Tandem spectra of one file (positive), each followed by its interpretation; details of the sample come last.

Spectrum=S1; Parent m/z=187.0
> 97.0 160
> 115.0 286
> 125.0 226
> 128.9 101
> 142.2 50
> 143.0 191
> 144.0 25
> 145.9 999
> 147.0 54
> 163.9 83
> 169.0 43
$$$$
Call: Likely inorganic or metal-containing ion. A better scan would help confirm this. (p = 0.78). Observed at 30.4 min. CE 35.

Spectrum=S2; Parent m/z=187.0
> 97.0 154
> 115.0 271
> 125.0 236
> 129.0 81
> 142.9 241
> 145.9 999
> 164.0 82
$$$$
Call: Likely inorganic or metal-containing ion. A better scan would help confirm this. (p = 0.78). Observed at 30.5 min. CE 35.

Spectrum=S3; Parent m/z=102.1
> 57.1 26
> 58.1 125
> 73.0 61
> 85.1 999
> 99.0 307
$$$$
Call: Tentative composition C5H12NO+. A better scan would help confirm this. Observed at 30.5 min. CE 35.

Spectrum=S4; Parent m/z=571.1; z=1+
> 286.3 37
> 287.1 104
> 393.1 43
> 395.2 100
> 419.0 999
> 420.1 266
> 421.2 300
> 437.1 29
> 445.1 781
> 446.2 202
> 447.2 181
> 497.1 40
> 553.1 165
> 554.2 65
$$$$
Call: Tentative composition C30H19O12+. Observed at 30.8 min. CE 35.

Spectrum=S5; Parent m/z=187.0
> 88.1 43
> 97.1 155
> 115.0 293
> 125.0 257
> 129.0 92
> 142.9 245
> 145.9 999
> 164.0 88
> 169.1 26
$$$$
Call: Likely inorganic or metal-containing ion. (p = 0.65). Observed at 30.8 min. CE 35.

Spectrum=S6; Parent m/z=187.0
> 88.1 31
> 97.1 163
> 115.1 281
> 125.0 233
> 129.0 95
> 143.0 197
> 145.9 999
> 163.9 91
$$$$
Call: Likely inorganic or metal-containing ion. A better scan would help confirm this. (p = 0.78). Observed at 30.9 min. CE 35.

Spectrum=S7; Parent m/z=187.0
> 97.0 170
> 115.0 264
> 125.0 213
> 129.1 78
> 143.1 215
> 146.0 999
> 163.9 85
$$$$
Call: Likely inorganic or metal-containing ion. A better scan would help confirm this. (p = 0.78). Observed at 30.9 min. CE 35.

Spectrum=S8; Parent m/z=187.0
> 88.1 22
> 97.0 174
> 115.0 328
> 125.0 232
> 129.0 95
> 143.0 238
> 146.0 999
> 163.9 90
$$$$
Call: Likely inorganic or metal-containing ion. A better scan would help confirm this. (p = 0.78). Observed at 30.9 min. CE 35.

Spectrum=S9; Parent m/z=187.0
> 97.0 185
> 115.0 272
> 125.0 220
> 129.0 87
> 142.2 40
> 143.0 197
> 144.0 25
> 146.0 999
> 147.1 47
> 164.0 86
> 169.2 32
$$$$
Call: Likely inorganic or metal-containing ion. A better scan would help confirm this. (p = 0.78). Observed at 31.0 min. CE 35.

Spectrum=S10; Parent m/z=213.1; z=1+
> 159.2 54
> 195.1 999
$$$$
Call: Tentative composition C12H21O3+. A better scan would help confirm this. Observed at 31.0 min. CE 35.

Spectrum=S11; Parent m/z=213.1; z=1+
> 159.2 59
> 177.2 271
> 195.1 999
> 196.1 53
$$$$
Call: Tentative composition C12H21O3+. A better scan would help confirm this. Observed at 31.0 min. CE 35.

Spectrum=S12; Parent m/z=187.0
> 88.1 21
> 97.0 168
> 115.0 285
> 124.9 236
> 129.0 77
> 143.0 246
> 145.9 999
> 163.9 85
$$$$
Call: Likely inorganic or metal-containing ion. A better scan would help confirm this. (p = 0.78). Observed at 31.0 min. CE 35.

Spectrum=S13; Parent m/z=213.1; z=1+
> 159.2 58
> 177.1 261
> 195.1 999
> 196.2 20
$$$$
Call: Tentative composition C12H21O3+. A better scan would help confirm this. Observed at 31.1 min. CE 35.

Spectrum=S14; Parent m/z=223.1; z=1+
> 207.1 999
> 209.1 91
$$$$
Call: Probably not a sample metabolite as such: calcium adduct ion, CaC10H15O3+. (p = 0.64). Observed at 31.1 min. CE 35.

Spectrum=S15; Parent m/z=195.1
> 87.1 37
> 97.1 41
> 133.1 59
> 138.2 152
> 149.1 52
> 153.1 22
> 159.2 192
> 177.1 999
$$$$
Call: Tentative composition C12H19O2+. This ion alone may not settle the call. Observed at 31.1 min. CE 35.

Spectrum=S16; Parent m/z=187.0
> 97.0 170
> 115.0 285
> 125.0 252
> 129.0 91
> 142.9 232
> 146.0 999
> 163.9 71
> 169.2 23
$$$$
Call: Likely inorganic or metal-containing ion. A better scan would help confirm this. (p = 0.78). Observed at 31.1 min. CE 35.

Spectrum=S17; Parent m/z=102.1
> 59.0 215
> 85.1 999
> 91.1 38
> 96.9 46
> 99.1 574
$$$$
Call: Tentative composition C5H12NO+. A better scan would help confirm this. Observed at 31.1 min. CE 35.

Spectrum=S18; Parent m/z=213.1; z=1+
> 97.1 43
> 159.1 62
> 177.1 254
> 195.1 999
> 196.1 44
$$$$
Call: Tentative composition C12H21O3+. (p = 0.82). Observed at 31.1 min. CE 35.

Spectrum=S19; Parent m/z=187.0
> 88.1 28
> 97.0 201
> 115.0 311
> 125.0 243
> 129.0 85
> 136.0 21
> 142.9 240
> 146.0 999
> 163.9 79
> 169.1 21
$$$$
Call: Likely inorganic or metal-containing ion. A better scan would help confirm this. (p = 0.78). Observed at 31.1 min. CE 35.

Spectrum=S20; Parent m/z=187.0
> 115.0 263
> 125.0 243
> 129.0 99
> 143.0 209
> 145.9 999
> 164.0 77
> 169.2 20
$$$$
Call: Likely inorganic or metal-containing ion. (p = 0.65). Observed at 31.2 min. CE 35.

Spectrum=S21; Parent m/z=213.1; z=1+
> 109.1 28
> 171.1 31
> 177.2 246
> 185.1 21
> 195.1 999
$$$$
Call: Tentative composition C12H21O3+. A better scan would help confirm this. Observed at 31.2 min. CE 35.

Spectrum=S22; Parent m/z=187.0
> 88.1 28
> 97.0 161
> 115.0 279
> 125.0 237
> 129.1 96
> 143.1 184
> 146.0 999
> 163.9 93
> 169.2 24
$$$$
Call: Likely inorganic or metal-containing ion. A better scan would help confirm this. (p = 0.78). Observed at 31.2 min. CE 35.

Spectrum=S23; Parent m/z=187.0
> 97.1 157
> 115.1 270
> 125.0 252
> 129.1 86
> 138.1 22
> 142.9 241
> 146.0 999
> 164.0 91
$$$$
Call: Likely inorganic or metal-containing ion. A better scan would help confirm this. (p = 0.78). Observed at 31.3 min. CE 35.

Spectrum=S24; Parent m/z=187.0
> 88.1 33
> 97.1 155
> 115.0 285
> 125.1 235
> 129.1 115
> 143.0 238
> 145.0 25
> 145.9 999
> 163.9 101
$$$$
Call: Likely inorganic or metal-containing ion. A better scan would help confirm this. (p = 0.78). Observed at 31.3 min. CE 35.

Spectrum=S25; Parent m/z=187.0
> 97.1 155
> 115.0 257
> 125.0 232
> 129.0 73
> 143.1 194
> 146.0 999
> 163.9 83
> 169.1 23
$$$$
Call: Likely inorganic or metal-containing ion. A better scan would help confirm this. (p = 0.78). Observed at 31.4 min. CE 35.

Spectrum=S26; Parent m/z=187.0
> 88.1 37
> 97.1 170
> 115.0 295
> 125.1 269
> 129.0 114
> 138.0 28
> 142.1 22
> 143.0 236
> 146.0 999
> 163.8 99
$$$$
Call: Likely inorganic or metal-containing ion. A better scan would help confirm this. (p = 0.78). Observed at 31.4 min. CE 35.

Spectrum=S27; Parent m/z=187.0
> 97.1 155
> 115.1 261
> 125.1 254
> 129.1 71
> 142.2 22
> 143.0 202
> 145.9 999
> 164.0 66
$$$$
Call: Likely inorganic or metal-containing ion. A better scan would help confirm this. (p = 0.78). Observed at 31.4 min. CE 35.

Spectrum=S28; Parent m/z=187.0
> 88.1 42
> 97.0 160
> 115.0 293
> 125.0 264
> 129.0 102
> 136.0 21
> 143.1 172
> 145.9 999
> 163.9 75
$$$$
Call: Likely inorganic or metal-containing ion. A better scan would help confirm this. (p = 0.78). Observed at 31.5 min. CE 35.

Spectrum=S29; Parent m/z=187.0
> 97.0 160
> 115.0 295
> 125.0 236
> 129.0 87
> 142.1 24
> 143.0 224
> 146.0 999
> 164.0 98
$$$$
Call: Likely inorganic or metal-containing ion. A better scan would help confirm this. (p = 0.78). Observed at 31.5 min. CE 35.

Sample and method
Listed for the study as a whole: Physcomitrium patens, blank sample
Acquired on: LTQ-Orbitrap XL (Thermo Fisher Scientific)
This injection: strain: Gransden; tissue: gametophore; organism: Physcomitrium patens
Project: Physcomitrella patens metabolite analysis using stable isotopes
